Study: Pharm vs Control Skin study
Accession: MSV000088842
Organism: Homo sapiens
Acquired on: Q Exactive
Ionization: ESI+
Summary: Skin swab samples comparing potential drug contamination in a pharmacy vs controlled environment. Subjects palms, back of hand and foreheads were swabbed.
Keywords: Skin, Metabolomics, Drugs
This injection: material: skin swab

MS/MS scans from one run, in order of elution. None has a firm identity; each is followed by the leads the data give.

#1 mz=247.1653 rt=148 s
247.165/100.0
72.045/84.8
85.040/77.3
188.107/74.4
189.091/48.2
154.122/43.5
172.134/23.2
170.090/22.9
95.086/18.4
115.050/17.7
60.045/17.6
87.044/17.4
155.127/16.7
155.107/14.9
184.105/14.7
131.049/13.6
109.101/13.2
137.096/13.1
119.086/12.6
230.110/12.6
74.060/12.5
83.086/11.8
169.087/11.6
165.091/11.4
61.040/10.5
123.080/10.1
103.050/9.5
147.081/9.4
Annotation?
Neutral losses: C2H5NO2 to 172.134. Low-mass fragments fit 172.134 C9H18NO2+, 155.107 C9H15O2+, 154.122 C9H16NO+, 137.096 C9H13O+, 123.080 C8H11O+, 115.050 C4H7N2O2+, 109.101 C8H13+, 103.050 C3H7N2O2+, 95.086 C7H11+, 87.044 C4H7O2+, 85.040 C3H5N2O+, 83.086 C6H11+, 74.060 C3H8NO+, 72.045 C3H6NO+, 60.045 C2H6NO+.

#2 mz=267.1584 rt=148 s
267.158/100.0 (C15H23O4+ (precursor))
125.060/37.8 (C7H9O2+ (C8H14O2 lost))
99.044/31.5 (C5H7O2+ (C10H16O2 lost))
231.138/30.9 (C15H19O2+ (2 H2O lost))
249.148/28.6 (C15H21O3+ (H2O lost))
249.112/24.2
109.065/24.0 (C7H9O+ (C8H14O3 lost))
209.116/18.8
85.065/18.6 (C5H9O+ (C10H14O3 lost))
185.132/17.9 (C14H17+ (CH6O4 lost))
139.076/16.7 (C8H11O2+ (C7H12O2 lost))
203.144/14.7 (C14H19O+ (CH2O2 + H2O lost))
191.107/14.6 (C12H15O2+ (C3H8O2 lost))
221.155/14.3 (C14H21O2+ (CH2O2 lost))
145.102/14.2 (C11H13+ (C4H10O4 lost))
173.097/13.2 (C12H13O+ (C3H10O3 lost))
189.128/12.8 (C13H17O+ (C2H6O3 lost))
123.081/12.2 (C8H11O+ (C7H12O3 lost))
95.049/12.1 (C6H7O+ (C9H16O3 lost))
231.103/11.5
161.133/11.3 (C12H17+ (C3H6O4 lost))
93.070/11.2 (C7H9+ (C8H14O4 lost))
149.097/10.4 (C10H13O+ (C5H10O3 lost))
171.117/10.3 (C13H15+ (C2H8O4 lost))
147.081/9.8 (C10H11O+ (C5H12O3 lost))
107.086/9.4 (C8H11+ (C7H12O4 lost))
125.096/9.0 (C8H13O+ (C7H10O3 lost))
121.102/8.9 (C9H13+ (C6H10O4 lost))
Identity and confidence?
Ion formula probably C15H23O4+. This scan alone may not settle the call.

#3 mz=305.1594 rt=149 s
121.101/100.0 (C9H13+ (C5H12O7 lost))
149.096/49.5 (C10H13O+ (C4H12O6 lost))
167.107/42.5 (C10H15O2+ (C4H10O5 lost))
139.112/30.0 (C9H15O+ (C5H10O6 lost))
131.086/29.0 (C10H11+ (C4H14O7 lost))
107.086/28.2 (C8H11+ (C6H14O7 lost))
185.118/25.8 (C10H17O3+ (C4H8O4 lost))
93.070/22.8 (C7H9+)
57.034/14.1 (C3H5O+)
159.080/13.7 (C11H11O+ (C3H14O6 lost))
79.055/13.5 (C6H7+)
195.101/11.1 (C11H15O3+ (C3H10O4 lost))
71.050/9.4 (C4H7O+)
119.085/8.9 (C9H11+ (C5H14O7 lost))
81.070/8.2 (C6H9+)
67.055/7.6 (C5H7+)
85.029/7.3 (C4H5O2+)
83.049/7.2 (C5H7O+)
269.141/6.8
69.070/6.4 (C5H9+)
115.039/6.3 (C5H7O3+ (C9H18O4 lost))
123.081/6.1 (C8H11O+ (C6H14O6 lost))
81.034/6.0 (C5H5O+)
87.044/6.0 (C4H7O2+)
248.171/6.0
105.070/5.4 (C8H9+)
95.086/5.3 (C7H11+)
59.993/4.3
Best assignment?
Ion C14H25O7+, likely [M+H]+ of C14H24O7; structure open.
